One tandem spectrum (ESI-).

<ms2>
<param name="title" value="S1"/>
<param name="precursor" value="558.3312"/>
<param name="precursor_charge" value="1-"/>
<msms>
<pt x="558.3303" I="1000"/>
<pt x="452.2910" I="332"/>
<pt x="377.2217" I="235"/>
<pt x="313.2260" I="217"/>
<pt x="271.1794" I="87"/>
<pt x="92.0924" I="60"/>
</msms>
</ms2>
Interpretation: Tentative composition C29H44N5O6-. It comes off at 5.2 min. Collision energy 30.
Peak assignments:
271.1794 C12H23N4O3-
313.2260 C15H29N4O3-
377.2217 C19H29N4O4-
558.3303 C29H44N5O6- (precursor)

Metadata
Mass spectrometer: Thermo Orbitrap Exploris 120
Sample metadata: material: sterilized milk culture; strain: isolate FR1; treatment: thermophilic isolate inoculated, 55 C for 48 hours; method: negative ion mode; group: thermophile; chromatography: Reversed phase; ACQUITY UPLC HSS T3 (150 x 2.1mm,1.8um)
Project: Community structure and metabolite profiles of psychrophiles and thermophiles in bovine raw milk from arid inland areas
